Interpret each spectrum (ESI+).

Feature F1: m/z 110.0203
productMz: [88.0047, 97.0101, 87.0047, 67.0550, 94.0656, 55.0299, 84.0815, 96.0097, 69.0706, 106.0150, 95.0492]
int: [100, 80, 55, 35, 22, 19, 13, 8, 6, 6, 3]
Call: No confident formula. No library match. Elutes at 10.0 min. CE 40.

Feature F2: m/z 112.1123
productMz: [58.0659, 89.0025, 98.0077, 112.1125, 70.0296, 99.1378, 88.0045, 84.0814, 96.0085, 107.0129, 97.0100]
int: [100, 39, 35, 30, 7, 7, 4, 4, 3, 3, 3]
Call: Ion formula probably C7H14N+. (p = 0.87) The spectrum may be mixed. Elutes at 9.7 min. CE 40.
Peak formulas, by exact mass: 58.0659 = C3H8N+ loss of C4H6 | 112.1125 = precursor
Ranked candidates: 1,1-dimethyl-3,6-dihydro-2H-pyridin-1-ium, C[N+]1(C)CC=CCC1 as [M]+ 0.17 | 1-ethyl-3,6-dihydro-2H-pyridine, CCN1CC=CCC1 as [M+H]+ 0.10 | none of these 0.73

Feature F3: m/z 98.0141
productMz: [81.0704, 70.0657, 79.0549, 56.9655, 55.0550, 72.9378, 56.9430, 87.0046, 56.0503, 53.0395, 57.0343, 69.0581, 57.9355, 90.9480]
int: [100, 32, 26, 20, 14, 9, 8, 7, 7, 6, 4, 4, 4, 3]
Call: No confident formula. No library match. The spectrum may be mixed. Elutes at 12.7 min. CE 40.

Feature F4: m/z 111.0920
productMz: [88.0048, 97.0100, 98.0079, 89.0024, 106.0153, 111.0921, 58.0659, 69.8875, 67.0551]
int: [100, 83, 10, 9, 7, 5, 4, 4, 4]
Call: Composition C6H11N2+; not identified further. This scan alone may not settle the call. Some main peaks are unassigned, so the spectrum may be mixed. The spectrum may be mixed. Elutes at 12.7 min. CE 40.

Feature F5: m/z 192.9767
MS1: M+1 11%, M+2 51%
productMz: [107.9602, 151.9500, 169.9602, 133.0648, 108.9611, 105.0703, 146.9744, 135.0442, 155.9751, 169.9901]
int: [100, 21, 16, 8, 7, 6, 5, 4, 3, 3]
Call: Likely inorganic or metal-containing ion. (p = 0.80). Elutes at 13.0 min. CE 40.

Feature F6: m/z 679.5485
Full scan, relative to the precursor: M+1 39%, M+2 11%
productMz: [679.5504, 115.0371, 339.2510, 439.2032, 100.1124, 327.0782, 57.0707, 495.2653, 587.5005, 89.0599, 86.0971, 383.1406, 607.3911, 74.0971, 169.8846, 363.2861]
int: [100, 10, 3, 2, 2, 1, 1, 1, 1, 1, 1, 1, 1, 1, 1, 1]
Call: Small ions: 100.1124 C6H14N+, 89.0599 C4H9O2+, 86.0971 C5H12N+, 74.0971 C4H12N+, 57.0707 C4H9+. No confident formula. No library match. Elutes at 10.9 min. CE 40.

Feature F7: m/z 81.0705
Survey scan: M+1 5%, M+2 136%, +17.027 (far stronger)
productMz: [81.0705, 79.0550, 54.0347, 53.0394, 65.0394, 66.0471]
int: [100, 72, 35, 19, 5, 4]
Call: Mass differences fit C2H4 to 53.0394. Small ions: 79.0550 C6H7+, 65.0394 C5H5+, 53.0394 C4H5+. No confident formula. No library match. Elutes at 11.4 min. CE 40.

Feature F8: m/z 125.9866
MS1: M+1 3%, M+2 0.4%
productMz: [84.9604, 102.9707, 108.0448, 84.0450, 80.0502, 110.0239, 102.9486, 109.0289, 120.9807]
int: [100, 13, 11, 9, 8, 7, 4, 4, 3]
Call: Likely calcium adduct ion: CaC3H4NO2+. (p = 0.65). Elutes at 13.3 min. CE 40.

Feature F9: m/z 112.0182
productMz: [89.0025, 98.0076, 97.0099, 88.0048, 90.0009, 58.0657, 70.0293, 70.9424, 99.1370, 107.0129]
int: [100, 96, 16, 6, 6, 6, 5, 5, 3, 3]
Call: No confident formula. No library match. Elutes at 12.7 min. CE 40.

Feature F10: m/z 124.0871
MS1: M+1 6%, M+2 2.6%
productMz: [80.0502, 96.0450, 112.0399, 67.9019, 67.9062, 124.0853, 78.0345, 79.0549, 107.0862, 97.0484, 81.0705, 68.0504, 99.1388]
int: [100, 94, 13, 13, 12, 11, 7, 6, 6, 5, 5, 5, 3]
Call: Likely formula C6H9N3 ([M+H]+, ion C6H10N3+). Elutes at 7.9 min. CE 40.

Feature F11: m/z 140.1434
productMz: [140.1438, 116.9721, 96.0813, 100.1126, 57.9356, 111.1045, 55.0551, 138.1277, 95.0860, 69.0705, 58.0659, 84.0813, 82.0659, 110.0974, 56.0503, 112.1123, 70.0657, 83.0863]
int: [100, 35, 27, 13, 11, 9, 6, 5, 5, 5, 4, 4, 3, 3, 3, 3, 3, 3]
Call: Likely formula C9H17N ([M+H]+, ion C9H18N+). (p = 0.75) The spectrum may be mixed. Elutes at 8.2 min. CE 40.
Peak formulas, by exact mass: 55.0551 = C4H7+ loss of C5H11N | 56.0503 = C3H6N+ loss of C6H12 | 58.0659 = C3H8N+ loss of C6H10 | 69.0705 = C5H9+ loss of C4H9N | 70.0657 = C4H8N+ loss of C5H10 | 82.0659 = C5H8N+ loss of C4H10 | 83.0863 = C6H11+ loss of C3H7N | 84.0813 = C5H10N+ loss of C4H8 | 95.0860 = C7H11+ loss of C2H7N | 96.0813 = C6H10N+ loss of C3H8 | 100.1126 = C6H14N+ loss of C3H4 | 110.0974 = C7H12N+ loss of C2H6 | 112.1123 = C7H14N+ loss of C2H4 | 140.1438 = precursor

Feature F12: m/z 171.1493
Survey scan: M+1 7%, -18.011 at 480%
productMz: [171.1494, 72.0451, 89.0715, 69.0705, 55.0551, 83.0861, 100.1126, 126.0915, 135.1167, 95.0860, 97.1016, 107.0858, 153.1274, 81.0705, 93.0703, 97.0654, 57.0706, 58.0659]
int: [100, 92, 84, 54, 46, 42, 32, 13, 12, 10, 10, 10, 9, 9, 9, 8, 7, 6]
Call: Tentatively 3-Cyclohexyl-1,1-dimethylurea, CN(C)C(=O)NC1CCCCC1 (C9H18N2O, [M+H]+). (p = 0.58). Elutes at 7.6 min. CE 40.
Peak formulas, by exact mass: 55.0551 = C4H7+ | 57.0706 = C4H9+ | 58.0659 = C3H8N+ | 69.0705 = C5H9+ | 72.0451 = C3H6NO+ loss of C6H13N | 81.0705 = C6H9+ loss of C3H10N2O | 83.0861 = C6H11+ loss of C3H8N2O | 89.0715 = C3H9N2O+ loss of C6H10 | 93.0703 = C7H9+ loss of C2H10N2O | 95.0860 = C7H11+ loss of C2H8N2O | 97.0654 = C6H9O+ loss of C3H10N2 | 97.1016 = C7H13+ loss of C2H6N2O | 100.1126 = C6H14N+ loss of C3H5NO | 107.0858 = C8H11+ loss of CH8N2O | 126.0915 = C7H12NO+ loss of C2H7N | 171.1494 = precursor
Ranked candidates for C9H18N2O [M+H]+: 3-Cyclohexyl-1,1-dimethylurea, CN(C)C(=O)NC1CCCCC1 0.58 | none of these 0.42

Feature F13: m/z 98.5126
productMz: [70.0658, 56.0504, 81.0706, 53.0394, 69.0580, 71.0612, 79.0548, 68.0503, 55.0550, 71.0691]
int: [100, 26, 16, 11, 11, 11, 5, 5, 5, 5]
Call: No confident formula. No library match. The spectrum may be mixed. Elutes at 12.0 min. CE 40.

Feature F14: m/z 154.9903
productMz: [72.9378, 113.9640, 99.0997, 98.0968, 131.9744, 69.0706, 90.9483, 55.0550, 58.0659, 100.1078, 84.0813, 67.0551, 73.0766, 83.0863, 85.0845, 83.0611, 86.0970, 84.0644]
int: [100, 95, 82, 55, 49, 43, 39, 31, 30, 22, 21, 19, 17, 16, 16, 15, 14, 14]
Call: Likely inorganic or metal-containing ion. This scan alone may not settle the call. (p = 0.78) The spectrum may be mixed. Elutes at 9.8 min. CE 40.

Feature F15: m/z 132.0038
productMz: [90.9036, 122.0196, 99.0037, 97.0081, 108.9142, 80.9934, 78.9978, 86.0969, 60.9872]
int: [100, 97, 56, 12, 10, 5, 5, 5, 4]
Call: Likely magnesium adduct ion: MgC4H5O2Na+. (p = 0.51) The spectrum may be mixed. Elutes at 12.8 min. CE 40.

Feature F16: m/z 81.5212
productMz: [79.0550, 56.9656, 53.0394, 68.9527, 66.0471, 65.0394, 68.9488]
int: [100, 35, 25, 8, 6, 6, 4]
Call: No confident formula. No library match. Elutes at 12.7 min. CE 40.

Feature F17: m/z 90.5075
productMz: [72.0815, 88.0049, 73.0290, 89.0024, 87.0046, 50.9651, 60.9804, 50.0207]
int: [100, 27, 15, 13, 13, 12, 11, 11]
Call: No confident formula. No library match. The spectrum may be mixed. Elutes at 12.7 min. CE 40.

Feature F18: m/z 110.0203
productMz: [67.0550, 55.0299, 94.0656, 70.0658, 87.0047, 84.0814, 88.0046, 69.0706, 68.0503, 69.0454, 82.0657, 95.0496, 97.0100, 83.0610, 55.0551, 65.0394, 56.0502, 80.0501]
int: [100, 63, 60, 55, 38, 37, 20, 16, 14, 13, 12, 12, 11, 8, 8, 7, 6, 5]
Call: Small ions: 65.0394 C5H5+. No confident formula. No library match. Elutes at 11.2 min. CE 40.

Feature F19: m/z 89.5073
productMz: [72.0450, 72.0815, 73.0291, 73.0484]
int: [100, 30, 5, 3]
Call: No confident formula. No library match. The spectrum may be mixed. Elutes at 10.5 min. CE 40.

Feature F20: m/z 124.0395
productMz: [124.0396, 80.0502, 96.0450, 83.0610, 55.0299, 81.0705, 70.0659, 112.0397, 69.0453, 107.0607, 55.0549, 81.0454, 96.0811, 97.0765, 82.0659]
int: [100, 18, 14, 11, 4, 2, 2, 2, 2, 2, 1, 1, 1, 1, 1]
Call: Tentatively nicotinic acid, O=C(O)c1cccnc1 (C6H5NO2, [M+H]+). This spectrum alone may not be enough to confirm it. (p = 0.56) The spectrum may be mixed. Elutes at 10.5 min. CE 40.
Peak formulas, by exact mass: 80.0502 = C5H6N+ loss of CO2 | 96.0450 = C5H6NO+ loss of CO | 124.0396 = precursor
Ranked candidates for C6H5NO2 [M+H]+: nicotinic acid, O=C(O)c1cccnc1 0.56 | Isonicotinic acid, O=C(O)c1ccncc1 0.04 | none of these 0.40

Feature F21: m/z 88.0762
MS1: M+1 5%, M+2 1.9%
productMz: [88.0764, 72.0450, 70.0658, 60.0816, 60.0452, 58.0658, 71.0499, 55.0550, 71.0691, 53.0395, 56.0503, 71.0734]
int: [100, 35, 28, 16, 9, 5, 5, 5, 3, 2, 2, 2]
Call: Likely formula C4H9NO ([M+H]+, ion C4H10NO+). (p = 0.87). Elutes at 10.6 min. CE 40.
Peak formulas, by exact mass: 53.0395 = C4H5+ loss of H2O + NH3 | 56.0503 = C3H6N+ loss of CH4O | 58.0658 = C3H8N+ loss of CH2O | 60.0452 = C2H6NO+ loss of C2H4 | 60.0816 = C3H10N+ loss of CO | 70.0658 = C4H8N+ loss of H2O | 71.0499 = C4H7O+ loss of NH3 | 72.0450 = C3H6NO+ loss of CH4 | 88.0764 = precursor
Ranked candidates for C4H9NO [M+H]+: Dimethylacetamide, CC(=O)N(C)C 0.32 | Isobutyramide, CC(C)C(N)=O 0.13 | Butyramide, CCCC(N)=O 0.07 | 2-methylazetidin-2-ol, CC1(O)CCN1 0.06 | 2-amino-2-methylcyclopropan-1-ol, CC1(N)CC1O 0.04 | none of these 0.38

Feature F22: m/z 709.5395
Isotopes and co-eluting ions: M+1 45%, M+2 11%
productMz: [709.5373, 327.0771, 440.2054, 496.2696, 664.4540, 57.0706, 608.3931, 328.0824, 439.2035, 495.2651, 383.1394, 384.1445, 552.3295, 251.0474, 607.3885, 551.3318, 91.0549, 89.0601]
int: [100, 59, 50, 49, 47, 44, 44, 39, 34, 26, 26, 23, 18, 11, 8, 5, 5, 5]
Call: Ion formula probably C40H78KO7+. Another ion of the same compound would help confirm this. Some main peaks are unassigned, so the spectrum may be mixed. Elutes at 12.5 min. CE 40.

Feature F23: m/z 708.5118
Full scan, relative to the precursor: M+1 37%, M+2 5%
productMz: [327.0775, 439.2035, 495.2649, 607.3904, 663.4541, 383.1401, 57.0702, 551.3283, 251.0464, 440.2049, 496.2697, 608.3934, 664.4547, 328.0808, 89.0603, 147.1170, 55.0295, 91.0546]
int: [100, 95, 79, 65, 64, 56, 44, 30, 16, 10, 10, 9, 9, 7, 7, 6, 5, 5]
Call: Mass differences fit C2H7N to 663.4541. Small ions: 147.1170 C11H15+, 91.0546 C7H7+, 89.0603 C4H9O2+, 57.0702 C4H9+, 55.0295 C2H3N2+. No confident formula. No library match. Elutes at 12.6 min. CE 40.

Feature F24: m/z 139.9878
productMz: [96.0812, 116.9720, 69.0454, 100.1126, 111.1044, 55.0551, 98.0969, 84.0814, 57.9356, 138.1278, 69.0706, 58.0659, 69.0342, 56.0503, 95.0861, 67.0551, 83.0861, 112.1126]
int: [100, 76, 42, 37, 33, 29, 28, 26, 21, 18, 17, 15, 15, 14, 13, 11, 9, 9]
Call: No confident formula. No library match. The spectrum may be mixed. Elutes at 9.1 min. CE 40.

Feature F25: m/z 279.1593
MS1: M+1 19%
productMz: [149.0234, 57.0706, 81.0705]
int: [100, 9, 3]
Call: Tentatively Dibutyl phthalate, CCCCOC(=O)c1ccccc1C(=O)OCCCC or a related isomer (C16H22O4, [M+H]+). Likely class: Benzene and substituted derivatives. (p = 0.67). Elutes at 11.5 min. CE 40.
Peak formulas, by exact mass: 57.0706 = C4H9+ | 149.0234 = C8H5O3+
Ranked candidates for C16H22O4 [M+H]+: Dibutyl phthalate, CCCCOC(=O)c1ccccc1C(=O)OCCCC 0.67 | Diisobutyl phthalate, CC(C)COC(=O)c1ccccc1C(=O)OCC(C)C 0.08 | none of these 0.25

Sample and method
Organism or sample type: Mus musculus
MS platform: ABI Sciex 5600 TripleTOF
Material: Feces
Treatment: ovariectomy plus saline injection
This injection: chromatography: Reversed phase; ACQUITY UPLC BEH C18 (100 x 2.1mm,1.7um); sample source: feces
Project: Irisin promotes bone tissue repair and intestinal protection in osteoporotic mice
